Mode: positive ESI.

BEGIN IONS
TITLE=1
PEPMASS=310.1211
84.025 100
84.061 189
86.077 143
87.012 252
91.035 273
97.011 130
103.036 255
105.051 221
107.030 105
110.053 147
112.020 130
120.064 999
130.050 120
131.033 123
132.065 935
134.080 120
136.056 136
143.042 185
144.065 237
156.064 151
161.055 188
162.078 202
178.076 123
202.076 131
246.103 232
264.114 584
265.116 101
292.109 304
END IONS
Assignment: Fragments with one fitting formula: 144.065 C6H10NO3+, 132.065 C5H10NO3+, 130.050 C5H8NO3+. No confident formula. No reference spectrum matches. Observed at 1.1 min.

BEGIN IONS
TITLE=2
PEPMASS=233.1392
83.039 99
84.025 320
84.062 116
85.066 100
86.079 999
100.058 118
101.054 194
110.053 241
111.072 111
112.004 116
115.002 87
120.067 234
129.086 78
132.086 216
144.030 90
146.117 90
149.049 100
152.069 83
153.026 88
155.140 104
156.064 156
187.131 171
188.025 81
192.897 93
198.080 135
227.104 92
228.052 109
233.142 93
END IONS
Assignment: No confident formula. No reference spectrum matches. Observed at 1.2 min.

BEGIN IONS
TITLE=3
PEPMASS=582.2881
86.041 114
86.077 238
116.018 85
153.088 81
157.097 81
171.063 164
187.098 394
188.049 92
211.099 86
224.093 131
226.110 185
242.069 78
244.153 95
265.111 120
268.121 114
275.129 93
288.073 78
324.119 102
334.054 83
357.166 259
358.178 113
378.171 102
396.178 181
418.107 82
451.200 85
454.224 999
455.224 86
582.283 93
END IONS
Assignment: Tentative composition C25H40N7O9+. A better scan would help confirm this. Observed at 1.5 min.
Fragment ions: 157.097: C7H13N2O2+ | 187.098: C10H11N4+ | 244.153: C8H18N7O2+ | 265.111: C17H15NO2+• | 268.121: C16H16N2O2+• | 288.073: C12H10N5O4+ | 324.119: C14H18N3O6+ | 451.200: C24H27N4O5+ | 454.224: C15H32N7O9+ | 455.224: C19H31N6O7+ | 582.283: precursor
Chance of each structure for C25H39N7O9 [M+H]+: CC(N)C(=O)NCC(=O)N1CCCC1C(=O)N1CC(O)CC1C(=O)NCC(=O)N1CCCC1C(=O)NC(C)C(=O)O (in silico) 0.10 | other 0.90

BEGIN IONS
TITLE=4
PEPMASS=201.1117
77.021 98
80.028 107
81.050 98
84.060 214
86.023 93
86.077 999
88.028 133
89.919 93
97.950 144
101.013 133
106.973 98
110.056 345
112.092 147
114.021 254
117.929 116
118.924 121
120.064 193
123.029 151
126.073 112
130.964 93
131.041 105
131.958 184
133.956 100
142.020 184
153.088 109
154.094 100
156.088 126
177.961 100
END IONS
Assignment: No confident formula. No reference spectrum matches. Observed at 1.4 min.

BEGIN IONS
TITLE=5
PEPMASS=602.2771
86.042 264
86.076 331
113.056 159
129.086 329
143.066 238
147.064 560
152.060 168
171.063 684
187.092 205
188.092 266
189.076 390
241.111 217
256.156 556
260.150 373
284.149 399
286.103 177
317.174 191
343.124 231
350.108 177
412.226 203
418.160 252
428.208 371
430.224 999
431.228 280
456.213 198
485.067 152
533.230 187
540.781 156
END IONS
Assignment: Ion C24H40N7O11+, likely [M+H]+ of C24H39N7O11; structure open. Class: Carboxylic acids and derivatives. A better scan would help confirm this. Observed at 1.5 min.
Fragment ions: 189.076: C8H13O5+ | 241.111: C15H15NO2+• | 256.156: C14H18N5+ | 284.149: C14H22NO5+ | 286.103: C11H16N3O6+ | 418.160: C17H26N2O10+• | 428.208: C13H30N7O9+ | 430.224: C13H32N7O9+ | 533.230: C21H35N5O11+•

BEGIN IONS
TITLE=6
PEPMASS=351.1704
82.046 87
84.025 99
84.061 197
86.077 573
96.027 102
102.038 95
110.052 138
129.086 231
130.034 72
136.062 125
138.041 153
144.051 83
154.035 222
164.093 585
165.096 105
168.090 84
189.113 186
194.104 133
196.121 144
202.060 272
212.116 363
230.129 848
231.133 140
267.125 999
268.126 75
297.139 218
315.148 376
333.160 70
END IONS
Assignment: Mass differences fit 2 H2O to 315.148, 3 H2O to 297.139. No confident formula. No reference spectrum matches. Observed at 1.0 min.

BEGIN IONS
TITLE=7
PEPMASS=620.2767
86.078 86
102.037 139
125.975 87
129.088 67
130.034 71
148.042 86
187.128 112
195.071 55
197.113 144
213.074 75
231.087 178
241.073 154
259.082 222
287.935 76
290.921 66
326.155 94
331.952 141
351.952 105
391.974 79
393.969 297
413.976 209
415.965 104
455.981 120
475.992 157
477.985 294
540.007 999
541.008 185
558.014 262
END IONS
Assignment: Ion formula C25H42N5O13+; adduct and structure open. A better scan would help confirm this. Much of the strong signal is not assigned to this ion. Observed at 1.5 min.

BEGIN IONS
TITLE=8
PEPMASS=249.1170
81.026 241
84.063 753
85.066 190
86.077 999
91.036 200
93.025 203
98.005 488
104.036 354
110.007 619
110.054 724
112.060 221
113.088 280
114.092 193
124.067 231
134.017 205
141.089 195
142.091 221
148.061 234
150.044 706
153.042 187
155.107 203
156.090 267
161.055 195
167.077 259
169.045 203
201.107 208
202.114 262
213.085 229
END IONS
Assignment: Fragments with one fitting formula: 155.107 C9H15O2+. No confident formula. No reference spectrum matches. Observed at 1.2 min.

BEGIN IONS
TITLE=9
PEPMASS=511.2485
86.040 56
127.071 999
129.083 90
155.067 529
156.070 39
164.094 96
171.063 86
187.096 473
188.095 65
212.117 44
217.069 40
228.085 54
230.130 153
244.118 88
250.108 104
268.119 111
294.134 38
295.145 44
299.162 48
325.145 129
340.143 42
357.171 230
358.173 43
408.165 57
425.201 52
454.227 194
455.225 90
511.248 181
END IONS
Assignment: Tentative composition C22H35N6O8+. A better scan would help confirm this. Observed at 1.1 min.
Fragment ions: 187.096: C9H15O4+ | 230.130: C13H16N3O+ | 244.118: C11H18NO5+ | 425.201: C19H29N4O7+ | 454.227: C20H32N5O7+ | 455.225: C19H31N6O7+ | 511.248: precursor
Chance of each structure for C22H34N6O8 [M+H]+: CC(NC(=O)C1CCCN1C(=O)CNC(=O)C1CC(O)CN1C(=O)C1CCCN1C(=O)CN)C(=O)O 0.19 | other 0.81

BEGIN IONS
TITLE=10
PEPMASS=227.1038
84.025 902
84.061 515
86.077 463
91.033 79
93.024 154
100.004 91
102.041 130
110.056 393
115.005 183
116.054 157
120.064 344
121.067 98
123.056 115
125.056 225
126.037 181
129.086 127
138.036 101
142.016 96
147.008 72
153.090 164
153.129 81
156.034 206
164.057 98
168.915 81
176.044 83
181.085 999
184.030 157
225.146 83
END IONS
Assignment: Tentative composition C10H15N2O4+. A better scan would help confirm this. Much of the strong signal is not assigned to this ion. Observed at 1.4 min.

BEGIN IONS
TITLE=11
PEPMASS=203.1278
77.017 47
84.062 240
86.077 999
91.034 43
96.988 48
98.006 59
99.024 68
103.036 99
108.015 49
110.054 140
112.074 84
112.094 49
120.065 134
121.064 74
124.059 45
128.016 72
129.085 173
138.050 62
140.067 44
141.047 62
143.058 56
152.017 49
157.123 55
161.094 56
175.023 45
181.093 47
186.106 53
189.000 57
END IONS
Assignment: Fragments with one fitting formula: 157.123 C9H17O2+. No confident formula. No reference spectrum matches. Observed at 1.1 min.

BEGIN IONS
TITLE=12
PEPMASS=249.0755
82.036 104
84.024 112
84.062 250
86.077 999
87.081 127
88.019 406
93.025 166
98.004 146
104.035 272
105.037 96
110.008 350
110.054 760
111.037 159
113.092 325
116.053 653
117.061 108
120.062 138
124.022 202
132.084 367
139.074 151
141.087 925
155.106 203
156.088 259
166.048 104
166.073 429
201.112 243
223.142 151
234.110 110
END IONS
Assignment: Fragments with one fitting formula: 104.035 C3H6NO3+. No confident formula. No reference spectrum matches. Observed at 1.4 min.

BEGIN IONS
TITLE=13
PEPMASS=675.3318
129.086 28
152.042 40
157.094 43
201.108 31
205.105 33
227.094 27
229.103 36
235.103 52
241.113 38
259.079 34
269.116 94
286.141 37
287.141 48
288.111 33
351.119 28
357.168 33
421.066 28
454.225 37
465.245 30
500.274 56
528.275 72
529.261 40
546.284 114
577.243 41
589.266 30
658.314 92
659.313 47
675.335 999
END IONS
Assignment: Ion C27H47N8O12+, likely [M+H]+ of C27H46N8O12; structure open. A better scan would help confirm this. Observed at 1.3 min.
Fragment ions: 229.103: C6H17N2O7+ | 259.079: C7H11N6O5+ | 454.225: C15H32N7O9+ | 529.261: C22H37N6O9+ | 577.243: C22H37N6O12+ | 659.313: C27H45N7O12+• | 675.335: precursor
Chance of each structure for C27H46N8O12 [M+H]+: CC(C)CC(NC(=O)C(CCC(=O)O)NC(=O)C(N)CCCN=C(N)N)C(=O)NC(CCC(=O)O)C(=O)NC(CCC(=O)O)C(=O)O 0.12 | CCC(C)C(NC(=O)C(CCC(=O)O)NC(=O)C(N)CCCNC(=N)N)C(=O)NC(CCC(=O)O)C(=O)NC(CCC(=O)O)C(=O)O (in silico) 0.03 | other 0.85

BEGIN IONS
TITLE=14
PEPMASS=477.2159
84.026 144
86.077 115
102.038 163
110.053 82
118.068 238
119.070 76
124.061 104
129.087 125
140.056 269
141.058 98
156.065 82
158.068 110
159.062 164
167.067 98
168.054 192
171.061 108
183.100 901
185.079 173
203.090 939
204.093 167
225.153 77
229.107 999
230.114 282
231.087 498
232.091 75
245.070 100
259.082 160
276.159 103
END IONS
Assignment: Tentative composition C19H33N4O10+. A better scan would help confirm this. Observed at 1.4 min.
Fragment ions: 124.061: C3H10NO4+ | 140.056: C3H10NO5+ | 156.065: C7H10NO3+ | 168.054: C7H8N2O3+• | 171.061: C3H11N2O6+ | 183.100: C8H13N3O2+• | 185.079: C7H11N3O3+• | 230.114: C9H16N3O4+ | 245.070: C16H9N2O+ | 276.159: C16H22NO3+

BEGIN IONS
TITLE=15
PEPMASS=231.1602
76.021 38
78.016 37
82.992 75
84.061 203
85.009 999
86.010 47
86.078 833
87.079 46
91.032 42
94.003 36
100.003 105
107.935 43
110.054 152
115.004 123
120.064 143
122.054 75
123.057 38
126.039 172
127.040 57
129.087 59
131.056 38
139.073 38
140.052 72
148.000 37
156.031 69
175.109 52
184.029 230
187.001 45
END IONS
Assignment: No confident formula. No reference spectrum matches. Observed at 1.5 min.

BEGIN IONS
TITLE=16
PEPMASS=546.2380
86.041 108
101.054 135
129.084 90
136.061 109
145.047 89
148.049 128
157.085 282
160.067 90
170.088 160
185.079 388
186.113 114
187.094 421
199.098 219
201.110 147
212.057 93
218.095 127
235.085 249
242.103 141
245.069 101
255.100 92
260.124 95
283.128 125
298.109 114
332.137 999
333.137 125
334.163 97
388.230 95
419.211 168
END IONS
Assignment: Tentative composition C22H36N5O11+. A better scan would help confirm this. Observed at 1.5 min.
Fragment ions: 185.079: C7H11N3O3+• | 186.113: C9H16NO3+ | 199.098: C11H11N4+ | 212.057: C10H6N5O+ | 218.095: C13H14O3+• | 260.124: C10H18N3O5+ | 283.128: C13H19N2O5+ | 332.137: C17H20N2O5+•

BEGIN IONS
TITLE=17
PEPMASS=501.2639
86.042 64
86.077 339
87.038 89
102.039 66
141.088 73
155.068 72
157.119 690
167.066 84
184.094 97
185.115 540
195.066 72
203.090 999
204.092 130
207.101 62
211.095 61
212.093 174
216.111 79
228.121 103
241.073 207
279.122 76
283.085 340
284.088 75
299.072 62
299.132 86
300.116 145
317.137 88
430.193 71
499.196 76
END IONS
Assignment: Tentative composition C21H37N6O8+. A better scan would help confirm this. Observed at 1.4 min.
Fragment ions: 167.066: C4H11N2O5+ | 185.115: C6H13N6O+ | 203.090: C9H15O5+ | 207.101: C12H15O3+ | 212.093: C11H10N5+ | 228.121: C9H16N4O3+• | 241.073: C14H11NO3+• | 279.122: C15H19O5+ | 299.072: C9H11N6O6+ | 299.132: C7H19N6O7+ | 300.116: C7H18N5O8+ | 430.193: C17H28N5O8+

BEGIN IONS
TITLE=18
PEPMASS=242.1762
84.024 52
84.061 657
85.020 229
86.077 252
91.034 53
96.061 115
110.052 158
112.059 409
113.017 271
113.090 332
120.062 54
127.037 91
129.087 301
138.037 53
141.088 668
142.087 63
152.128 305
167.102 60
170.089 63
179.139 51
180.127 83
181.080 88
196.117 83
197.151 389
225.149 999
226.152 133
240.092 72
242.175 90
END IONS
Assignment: Tentative composition C13H24NO3+. Much of the strong signal is not assigned to this ion. Observed at 1.3 min.

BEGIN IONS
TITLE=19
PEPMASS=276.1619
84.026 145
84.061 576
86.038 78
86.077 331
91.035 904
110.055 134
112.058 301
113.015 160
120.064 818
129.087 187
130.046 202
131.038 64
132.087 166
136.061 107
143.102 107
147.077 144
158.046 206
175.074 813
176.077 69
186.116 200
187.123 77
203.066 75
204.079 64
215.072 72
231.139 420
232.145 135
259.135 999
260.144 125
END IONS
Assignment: Mass differences fit NH3 to 259.135. No confident formula. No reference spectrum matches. Observed at 1.4 min.

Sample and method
Acquired on: maXis
Time: 72 h anaerobic incubation
Method: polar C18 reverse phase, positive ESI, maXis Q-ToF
Extract: methanol
Run type: medium control
Medium: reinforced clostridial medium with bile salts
Strain: Gardnerella vaginalis JCP8017B
Dataset: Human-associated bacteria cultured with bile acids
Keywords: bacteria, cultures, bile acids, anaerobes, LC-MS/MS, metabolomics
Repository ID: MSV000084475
